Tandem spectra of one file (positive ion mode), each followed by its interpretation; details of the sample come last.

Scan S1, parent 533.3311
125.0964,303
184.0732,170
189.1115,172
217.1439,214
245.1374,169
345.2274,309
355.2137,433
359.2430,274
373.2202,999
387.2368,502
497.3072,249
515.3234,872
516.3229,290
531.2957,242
C27H49O10+; most likely C27H48O10 as [M+H]+. No structure assigned. Confidence 0.80. Retention time: 5.1 min.
Fragment ions: 515.3234 C27H47O9+ (H2O lost); 497.3072 C27H45O8+ (2 H2O lost); 387.2368 C20H35O7+; 373.2202 C19H33O7+; 359.2430 C19H35O6+; 345.2274 C18H33O6+; 245.1374 C12H21O5+; 217.1439 C11H21O4+; 189.1115 C9H17O4+; 184.0732 C9H12O4+•; 125.0964 C8H13O+

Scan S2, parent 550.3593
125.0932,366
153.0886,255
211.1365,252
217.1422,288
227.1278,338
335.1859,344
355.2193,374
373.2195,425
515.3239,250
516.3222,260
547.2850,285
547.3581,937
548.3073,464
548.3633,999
Tentative composition C27H52NO10+. This ion alone may not settle the call. Retention time: 5.1 min.

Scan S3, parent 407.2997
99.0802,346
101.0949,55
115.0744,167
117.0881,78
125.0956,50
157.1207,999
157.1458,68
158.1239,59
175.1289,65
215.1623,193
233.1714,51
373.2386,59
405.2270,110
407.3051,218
C21H43O7+; most likely C21H42O7 as [M+H]+. No structure assigned. Likely class: Organooxygen compounds. Confidence 0.87. Retention time: 5.2 min.
Fragment ions: 215.1623 C12H23O3+; 157.1207 C9H17O2+; 125.0956 C8H13O+; 115.0744 C6H11O2+; 101.0949 C6H13O+; 99.0802 C6H11O+
Chance of each structure for C21H42O7 [M+H]+: C=CCOCC(C)OCC(C)OCC(C)OCC(C)OCC(C)OCC(C)O (45%); not listed (55%)

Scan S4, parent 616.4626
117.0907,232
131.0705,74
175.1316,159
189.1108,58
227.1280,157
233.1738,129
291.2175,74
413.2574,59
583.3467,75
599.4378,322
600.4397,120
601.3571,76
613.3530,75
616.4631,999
[M+NH4]+ of C30H62O11; a weak lead is PPG (10), CC(O)COC(C)COC(C)COC(C)COC(C)COC(C)COC(C)COC(C)COC(C)COC(C)CO or something close to it. Confidence 0.54. Retention time: 5.2 min.
Fragment ions: 616.4631 precursor; 599.4378 C30H63O11+ (NH3 lost); 291.2175 C15H31O5+; 233.1738 C12H25O4+; 227.1280 C12H19O4+; 189.1108 C9H17O4+; 175.1316 C9H19O3+; 131.0705 C6H11O3+; 117.0907 C6H13O2+
Chance of each structure for C30H62O11 [M+NH4]+: PPG (10), CC(O)COC(C)COC(C)COC(C)COC(C)COC(C)COC(C)COC(C)COC(C)COC(C)CO (32%); not listed (68%)

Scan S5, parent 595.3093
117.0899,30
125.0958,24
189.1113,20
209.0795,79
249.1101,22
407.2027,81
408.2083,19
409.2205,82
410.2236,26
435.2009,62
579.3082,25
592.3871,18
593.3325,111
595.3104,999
Composition C29H48NaO11+; not identified further. This ion alone may not settle the call. Confidence 0.92. Retention time: 5.2 min.
Fragment ions: 595.3104 precursor; 435.2009 C21H32NaO8+; 209.0795 C11H13O4+; 189.1113 C9H17O4+; 125.0958 C8H13O+; 117.0899 C6H13O2+

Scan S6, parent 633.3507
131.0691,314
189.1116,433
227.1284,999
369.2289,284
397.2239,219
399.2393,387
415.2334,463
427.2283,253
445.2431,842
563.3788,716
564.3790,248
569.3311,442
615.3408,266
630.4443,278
Mass differences fit H2O to 615.3408, CH2O2 + H2O to 569.3311. No confident formula. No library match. Retention time: 5.2 min.

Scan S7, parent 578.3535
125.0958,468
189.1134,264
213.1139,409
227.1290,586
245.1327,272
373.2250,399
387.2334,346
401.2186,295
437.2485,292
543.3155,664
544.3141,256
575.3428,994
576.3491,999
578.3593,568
Composition C28H52NO11+; not identified further. A better scan would help confirm this. Retention time: 5.3 min.

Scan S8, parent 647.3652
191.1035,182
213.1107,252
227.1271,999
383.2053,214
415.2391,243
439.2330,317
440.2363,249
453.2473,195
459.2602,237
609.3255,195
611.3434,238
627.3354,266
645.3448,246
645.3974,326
Mass differences fit 2 H2O to 611.3434. No confident formula. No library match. Retention time: 5.3 min.

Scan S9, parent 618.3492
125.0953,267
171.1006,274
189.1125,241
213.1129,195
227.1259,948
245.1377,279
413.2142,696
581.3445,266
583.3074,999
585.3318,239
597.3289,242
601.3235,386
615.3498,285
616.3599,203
Mass differences fit NH3 to 601.3235, H2O + NH3 to 583.3074. No confident formula. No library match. Retention time: 5.4 min.

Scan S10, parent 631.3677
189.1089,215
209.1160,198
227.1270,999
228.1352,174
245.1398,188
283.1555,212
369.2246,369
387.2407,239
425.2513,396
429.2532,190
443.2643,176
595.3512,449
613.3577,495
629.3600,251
Mass differences fit H2O to 613.3577. No confident formula. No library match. Retention time: 5.4 min.

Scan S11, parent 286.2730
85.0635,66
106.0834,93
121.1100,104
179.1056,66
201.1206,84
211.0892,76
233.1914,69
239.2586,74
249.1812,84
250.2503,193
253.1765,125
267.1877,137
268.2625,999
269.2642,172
C17H36NO2+; most likely C17H35NO2 as [M+H]+. No structure assigned. Confidence 0.81. Retention time: 5.4 min.
Fragment ions: 268.2625 C17H34NO+ (H2O lost); 250.2503 C17H32N+ (2 H2O lost); 85.0635 C5H9O+

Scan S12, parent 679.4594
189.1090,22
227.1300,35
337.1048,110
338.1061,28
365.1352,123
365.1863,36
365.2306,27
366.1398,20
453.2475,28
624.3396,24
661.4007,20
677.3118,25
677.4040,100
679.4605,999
Tentative composition C33H68NaO12+. This ion alone may not settle the call. Retention time: 5.6 min.

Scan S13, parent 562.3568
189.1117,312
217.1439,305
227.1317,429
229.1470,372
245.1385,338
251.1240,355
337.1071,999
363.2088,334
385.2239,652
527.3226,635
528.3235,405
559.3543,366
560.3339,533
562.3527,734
Tentative composition C26H53NNaO10+. This ion alone may not settle the call. Retention time: 5.6 min.

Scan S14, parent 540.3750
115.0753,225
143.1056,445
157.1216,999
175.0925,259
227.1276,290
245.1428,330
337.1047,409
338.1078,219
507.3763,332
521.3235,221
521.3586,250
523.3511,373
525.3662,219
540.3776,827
No confident formula. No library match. Retention time: 5.6 min.

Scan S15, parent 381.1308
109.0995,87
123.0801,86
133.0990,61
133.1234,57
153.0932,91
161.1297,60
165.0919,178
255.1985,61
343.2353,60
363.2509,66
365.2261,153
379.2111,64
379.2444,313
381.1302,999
Tentative composition C20H22NaO6+. Retention time: 5.7 min.

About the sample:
Study organism: Homo sapiens
MS platform: maXis
Preparation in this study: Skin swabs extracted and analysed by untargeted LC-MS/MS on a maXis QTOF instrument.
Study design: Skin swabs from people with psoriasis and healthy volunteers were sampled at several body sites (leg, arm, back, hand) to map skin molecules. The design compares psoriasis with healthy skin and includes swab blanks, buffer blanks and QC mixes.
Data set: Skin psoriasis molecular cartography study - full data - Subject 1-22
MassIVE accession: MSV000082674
